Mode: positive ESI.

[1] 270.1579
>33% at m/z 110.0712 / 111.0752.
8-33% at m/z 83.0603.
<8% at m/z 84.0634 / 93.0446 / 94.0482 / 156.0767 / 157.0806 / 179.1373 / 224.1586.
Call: Low-mass fragments fit 110.0712 C5H8N3+, 93.0446 C5H5N2+, 83.0603 C4H7N2+. Possible markers: 110.0712 (histidine immonium). No confident formula. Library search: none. The spectrum may be mixed. RT 531 s. Collision energy 50.

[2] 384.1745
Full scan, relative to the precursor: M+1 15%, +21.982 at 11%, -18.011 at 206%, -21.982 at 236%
>33% at m/z 70.0652 [C4H8N+] / 125.0713 [C6H9N2O+] / 170.0425 [C5H9NNaO4+] / 209.1279 [C11H17N2O2+ (C4H10NNaO5 lost)] / 211.1059 [C8H16N2NaO3+ (C7H11NO4 lost)] / 252.0738 / 255.1315 [C10H20N2NaO4+ (C5H7NO3 lost)] / 271.0913 / 340.1478 [C13H23N3NaO6+ (C2H4O lost)] / 384.1732 [C15H27N3NaO7+ (precursor)].
8-33% at m/z 152.0322 [C5H7NNaO3+] / 188.0586 / 296.1640 / 343.7229.
Call: Tentatively Thr-Ile-Glu, CCC(C)C(NC(=O)C(N)C(C)O)C(=O)NC(CCC(=O)O)C(=O)O or a related isomer (C15H27N3O7, [M+Na]+). RT 532 s. Collision energy 50.

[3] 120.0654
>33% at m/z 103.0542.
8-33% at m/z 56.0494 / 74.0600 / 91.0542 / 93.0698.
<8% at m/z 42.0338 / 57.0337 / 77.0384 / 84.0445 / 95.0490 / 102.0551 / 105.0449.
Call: The ion is C4H10NO3+. The spectrum may be mixed. RT 532 s. Collision energy 50.

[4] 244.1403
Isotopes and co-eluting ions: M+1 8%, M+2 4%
>33% at m/z 86.0964 [C5H12N+ (C4H6N4O3 lost)] / 186.0956.
8-33% at m/z 69.0699 [C5H9+ (C4H9N5O3 lost)] / 70.0651 [C4H8N+ (C5H10N4O3 lost)] / 85.0397 [C3H5N2O+ (C6H13N3O2 lost)] / 98.0601 [C5H8NO+ (C4H10N4O2 lost)] / 99.0637 / 141.0743 / 155.0815 [C7H11N2O2+ (C2H7N3O lost)] / 156.0852 / 157.0973 [C7H13N2O2+ (C2H5N3O lost)] / 158.1008 / 185.0922 [C8H13N2O3+ (CH5N3 lost)] / 228.1169.
<8% at m/z 71.0490 [C4H7O+ (C5H11N5O2 lost)] / 86.0432 / 112.0759 [C6H10NO+ (C3H8N4O2 lost)] / 168.0851.
Call: Likely formula C9H17N5O3 ([M+H]+, ion C9H18N5O3+). Likely class: Carboxylic acids and derivatives. A better scan would help confirm this. RT 530 s. Collision energy 50.

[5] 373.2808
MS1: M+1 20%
>33% at m/z 84.0807 [C5H10N+] / 86.0964 [C5H12N+] / 129.1022 [C6H13N2O+].
8-33% at m/z 70.0652 [C4H8N+] / 130.0864 [C6H12NO2+] / 147.1127 [C6H15N2O2+].
<8% at m/z 70.8774 / 72.0810 [C4H10N+] / 99.8717 / 190.9861 / 197.1651 [C11H21N2O+ (C7H16N2O3 lost)] / 199.1808 / 242.1866 / 260.1978 / 336.8290.
Call: Tentatively Leu-Lys-Leu, CC(C)CC(N)C(=O)NC(CCCCN)C(=O)NC(CC(C)C)C(=O)O or a related isomer (C18H36N4O4, [M+H]+). Likely class: Polypeptides. RT 533 s. Collision energy 50.

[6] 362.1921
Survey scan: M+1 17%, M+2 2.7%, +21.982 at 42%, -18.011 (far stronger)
>33% at m/z 70.0651 [C4H8N+] / 110.0712 [C5H8N3+] / 156.0770 [C6H10N3O2+].
8-33% at m/z 84.0444 [C4H6NO+] / 181.0965 [C9H13N2O2+ (C6H15NO5 lost)].
<8% at m/z 86.0964 [C5H12N+] / 94.8664 / 209.0921 / 215.1194 / 297.1010.
Call: Likely formula C15H27N3O7 ([M+H]+, ion C15H28N3O7+). A better scan would help confirm this. RT 531 s. Collision energy 50.
Structure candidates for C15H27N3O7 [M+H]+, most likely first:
- Thr-Glu-Ile, CCC(C)C(NC(=O)C(CCC(=O)O)NC(=O)C(N)C(C)O)C(=O)O (0.15)
- Thr-Ile-Glu, CCC(C)C(NC(=O)C(N)C(C)O)C(=O)NC(CCC(=O)O)C(=O)O (0.03)
- other (0.82)

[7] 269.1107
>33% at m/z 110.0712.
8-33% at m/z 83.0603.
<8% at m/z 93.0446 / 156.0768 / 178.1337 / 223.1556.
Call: The ion is C10H18N2NaO5+. Another ion of the same compound would help confirm this. The spectrum may be mixed. RT 531 s. Collision energy 50.

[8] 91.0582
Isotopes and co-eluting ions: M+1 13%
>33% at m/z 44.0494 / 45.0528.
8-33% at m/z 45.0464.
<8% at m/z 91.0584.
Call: The ion is C3H8NO2+. The selected precursor is its M+1 isotope peak. RT 532 s. Collision energy 50.

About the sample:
Organism: Escherichia coli
Instrument: Thermo Orbitrap Exploris 240
Material: culture supernatant
Dose: 4x MIC
Strain: clinical isolate
Time: 2 h
Dataset: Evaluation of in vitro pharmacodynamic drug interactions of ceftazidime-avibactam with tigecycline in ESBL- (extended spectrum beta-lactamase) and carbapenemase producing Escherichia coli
